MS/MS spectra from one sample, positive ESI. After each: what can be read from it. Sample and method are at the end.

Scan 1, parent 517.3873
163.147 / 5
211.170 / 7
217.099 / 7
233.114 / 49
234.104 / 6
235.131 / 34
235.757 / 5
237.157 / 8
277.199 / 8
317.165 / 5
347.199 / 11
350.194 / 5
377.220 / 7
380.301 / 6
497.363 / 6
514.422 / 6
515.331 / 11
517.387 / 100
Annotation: Ion formula probably C32H53O5+. A better scan would help confirm this. Observed at 517 s.

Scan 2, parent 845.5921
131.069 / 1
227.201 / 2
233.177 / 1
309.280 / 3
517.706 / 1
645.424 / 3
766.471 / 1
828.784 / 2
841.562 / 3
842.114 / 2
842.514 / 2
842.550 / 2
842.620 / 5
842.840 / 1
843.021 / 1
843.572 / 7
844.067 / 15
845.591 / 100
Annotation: Ion formula probably C44H86NaO13+. A better scan would help confirm this. Observed at 521 s.

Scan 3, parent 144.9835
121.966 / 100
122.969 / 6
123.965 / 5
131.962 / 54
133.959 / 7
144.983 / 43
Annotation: Reads as inorganic or metal-containing ion. Confidence 0.80. Observed at 584 s.

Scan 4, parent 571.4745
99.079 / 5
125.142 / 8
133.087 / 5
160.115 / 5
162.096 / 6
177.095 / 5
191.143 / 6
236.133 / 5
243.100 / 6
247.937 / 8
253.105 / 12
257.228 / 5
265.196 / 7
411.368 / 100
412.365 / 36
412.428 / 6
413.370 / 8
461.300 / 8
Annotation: Ion formula probably C37H63O4+. A better scan would help confirm this. Much of the strong signal is not assigned to this ion. Observed at 551 s.

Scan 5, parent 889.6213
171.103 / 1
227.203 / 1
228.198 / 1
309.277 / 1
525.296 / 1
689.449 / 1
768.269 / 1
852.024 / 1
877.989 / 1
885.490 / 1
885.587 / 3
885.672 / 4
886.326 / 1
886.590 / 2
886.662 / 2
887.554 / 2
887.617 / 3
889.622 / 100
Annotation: Ion formula probably C46H90NaO14+. A better scan would help confirm this. Observed at 520 s.

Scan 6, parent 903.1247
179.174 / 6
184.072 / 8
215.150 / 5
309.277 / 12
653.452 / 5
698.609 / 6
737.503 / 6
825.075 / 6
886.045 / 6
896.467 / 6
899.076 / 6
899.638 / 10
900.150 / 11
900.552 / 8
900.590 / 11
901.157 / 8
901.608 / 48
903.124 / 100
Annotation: Precursor loses C6H6 to 825.075. Formula: undetermined. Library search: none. Observed at 538 s.

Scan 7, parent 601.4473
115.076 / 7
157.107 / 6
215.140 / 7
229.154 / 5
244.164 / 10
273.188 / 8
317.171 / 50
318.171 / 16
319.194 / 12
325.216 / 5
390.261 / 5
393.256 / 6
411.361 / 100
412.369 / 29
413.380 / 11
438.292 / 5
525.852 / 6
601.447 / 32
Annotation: Ion formula probably C37H61O6+. A better scan would help confirm this. Confidence 0.79. Observed at 542 s.
Fragment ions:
- 601.447 precursor
- 412.369 C29H48O+•
- 411.361 C29H47O+
- 325.216 C22H29O2+
- 115.076 C6H11O2+

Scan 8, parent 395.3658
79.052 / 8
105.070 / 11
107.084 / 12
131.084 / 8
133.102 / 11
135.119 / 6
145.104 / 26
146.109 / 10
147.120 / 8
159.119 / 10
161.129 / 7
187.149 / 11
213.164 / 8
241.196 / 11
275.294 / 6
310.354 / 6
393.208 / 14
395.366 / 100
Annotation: Ion formula probably C29H47+. A better scan would help confirm this. Observed at 537 s.

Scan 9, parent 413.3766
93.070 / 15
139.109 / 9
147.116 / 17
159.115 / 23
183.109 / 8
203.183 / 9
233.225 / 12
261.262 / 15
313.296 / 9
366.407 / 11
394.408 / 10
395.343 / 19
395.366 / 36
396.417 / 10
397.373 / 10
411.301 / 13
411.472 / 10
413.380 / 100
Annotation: Ion formula probably C29H49O+. Observed at 546 s.

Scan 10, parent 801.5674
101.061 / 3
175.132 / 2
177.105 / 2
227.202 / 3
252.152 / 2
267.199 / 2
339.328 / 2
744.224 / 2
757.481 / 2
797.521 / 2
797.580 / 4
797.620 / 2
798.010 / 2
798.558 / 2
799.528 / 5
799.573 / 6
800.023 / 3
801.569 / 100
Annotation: Ion formula probably C42H82NaO12+. A better scan would help confirm this. Observed at 524 s.

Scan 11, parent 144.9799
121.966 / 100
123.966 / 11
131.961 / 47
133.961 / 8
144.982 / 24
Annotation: Reads as inorganic or metal-containing ion. Confidence 0.80. Observed at 567 s.

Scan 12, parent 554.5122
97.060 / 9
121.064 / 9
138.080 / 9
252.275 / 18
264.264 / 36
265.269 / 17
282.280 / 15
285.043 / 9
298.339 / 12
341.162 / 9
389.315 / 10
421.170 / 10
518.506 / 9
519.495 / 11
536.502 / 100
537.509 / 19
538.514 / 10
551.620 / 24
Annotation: Likely the lipid Cer 34:1;O3 (C34H67NO4, [M+H]+). Observed at 562 s.

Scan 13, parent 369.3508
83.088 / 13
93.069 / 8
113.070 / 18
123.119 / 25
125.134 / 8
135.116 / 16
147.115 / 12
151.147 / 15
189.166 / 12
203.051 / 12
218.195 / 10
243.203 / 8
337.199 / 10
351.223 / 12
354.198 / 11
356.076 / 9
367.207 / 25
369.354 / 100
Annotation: Fragments with one fitting formula: 151.147 C11H19+, 93.069 C7H9+. Formula: undetermined. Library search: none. Observed at 568 s.

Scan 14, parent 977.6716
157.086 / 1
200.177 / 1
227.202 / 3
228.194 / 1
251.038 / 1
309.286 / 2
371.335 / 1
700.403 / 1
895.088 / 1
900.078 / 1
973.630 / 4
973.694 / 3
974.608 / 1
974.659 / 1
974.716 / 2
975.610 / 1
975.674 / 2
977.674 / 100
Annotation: Fragments with one fitting formula: 157.086 C8H13O3+. Formula: undetermined. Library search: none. Observed at 515 s.

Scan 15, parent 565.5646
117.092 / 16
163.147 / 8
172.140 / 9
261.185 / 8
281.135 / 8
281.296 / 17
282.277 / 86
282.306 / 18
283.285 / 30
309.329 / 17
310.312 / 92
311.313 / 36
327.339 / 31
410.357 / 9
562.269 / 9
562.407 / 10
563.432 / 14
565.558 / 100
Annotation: Formula: undetermined. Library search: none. Observed at 525 s.

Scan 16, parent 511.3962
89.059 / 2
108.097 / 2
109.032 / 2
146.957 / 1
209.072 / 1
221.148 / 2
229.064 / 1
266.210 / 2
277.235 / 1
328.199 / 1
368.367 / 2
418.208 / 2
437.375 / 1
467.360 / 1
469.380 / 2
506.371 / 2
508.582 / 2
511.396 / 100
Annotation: Composition C28H56NaO6+; not identified further. This ion alone may not settle the call. Observed at 511 s.

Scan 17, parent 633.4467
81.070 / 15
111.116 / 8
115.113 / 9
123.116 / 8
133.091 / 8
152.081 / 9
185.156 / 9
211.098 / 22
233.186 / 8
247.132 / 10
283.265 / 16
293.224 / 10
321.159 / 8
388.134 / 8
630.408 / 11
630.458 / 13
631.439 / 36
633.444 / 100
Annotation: Fragments with one fitting formula: 152.081 C7H10N3O+, 123.116 C9H15+, 111.116 C8H15+, 81.070 C6H9+. Formula: undetermined. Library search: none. Observed at 513 s.

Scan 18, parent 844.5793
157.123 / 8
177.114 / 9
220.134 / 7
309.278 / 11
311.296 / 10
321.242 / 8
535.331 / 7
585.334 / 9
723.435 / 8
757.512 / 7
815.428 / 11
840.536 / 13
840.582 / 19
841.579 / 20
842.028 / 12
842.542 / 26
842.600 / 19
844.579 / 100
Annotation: Ion formula probably C47H84NNaO8P+. This ion alone may not settle the call. Observed at 516 s.

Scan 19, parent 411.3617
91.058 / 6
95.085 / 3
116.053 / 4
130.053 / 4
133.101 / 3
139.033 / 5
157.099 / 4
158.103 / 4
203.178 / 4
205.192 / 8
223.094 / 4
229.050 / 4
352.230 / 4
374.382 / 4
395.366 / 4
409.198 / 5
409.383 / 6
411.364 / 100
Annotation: Composition C29H47O+; not identified further. A better scan would help confirm this. Observed at 541 s.

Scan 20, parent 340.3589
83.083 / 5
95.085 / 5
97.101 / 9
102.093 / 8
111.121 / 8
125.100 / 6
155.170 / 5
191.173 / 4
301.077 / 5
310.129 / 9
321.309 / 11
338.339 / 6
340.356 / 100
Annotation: Ion formula probably C22H46NO+. A better scan would help confirm this. Observed at 526 s.

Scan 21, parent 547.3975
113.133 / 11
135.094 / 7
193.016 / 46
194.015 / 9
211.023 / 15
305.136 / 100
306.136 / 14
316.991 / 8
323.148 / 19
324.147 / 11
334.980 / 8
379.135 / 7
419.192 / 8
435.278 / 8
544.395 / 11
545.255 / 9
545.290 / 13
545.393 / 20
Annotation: Ion formula probably C33H55O6+. Observed at 579 s.

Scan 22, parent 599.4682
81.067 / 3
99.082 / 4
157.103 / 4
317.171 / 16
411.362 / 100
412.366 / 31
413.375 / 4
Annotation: Composition C38H63O5+; not identified further. A better scan would help confirm this. Confidence 0.92. Observed at 541 s.
Fragment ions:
- 411.362 C29H47O+

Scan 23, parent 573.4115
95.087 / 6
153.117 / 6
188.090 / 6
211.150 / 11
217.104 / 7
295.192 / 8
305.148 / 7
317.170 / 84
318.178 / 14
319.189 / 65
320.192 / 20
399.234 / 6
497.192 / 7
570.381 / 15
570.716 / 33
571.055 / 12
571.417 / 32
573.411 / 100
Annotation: Ion formula probably C33H58NaO6+. A better scan would help confirm this. Observed at 515 s.

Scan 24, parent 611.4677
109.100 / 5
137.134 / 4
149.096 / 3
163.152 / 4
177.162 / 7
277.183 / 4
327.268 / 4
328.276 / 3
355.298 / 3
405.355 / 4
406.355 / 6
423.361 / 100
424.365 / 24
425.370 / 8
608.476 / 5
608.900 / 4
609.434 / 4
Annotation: Ion formula probably C39H63O5+. Confidence 0.82. Observed at 514 s.
Fragment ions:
- 423.361 C30H47O+
- 327.268 C23H35O+
- 109.100 C8H13+

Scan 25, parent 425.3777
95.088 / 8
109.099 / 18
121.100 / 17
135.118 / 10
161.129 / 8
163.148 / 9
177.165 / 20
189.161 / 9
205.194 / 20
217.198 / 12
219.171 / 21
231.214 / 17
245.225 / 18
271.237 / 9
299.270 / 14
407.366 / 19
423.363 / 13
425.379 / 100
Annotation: Composition C30H49O+; not identified further. Observed at 530 s.
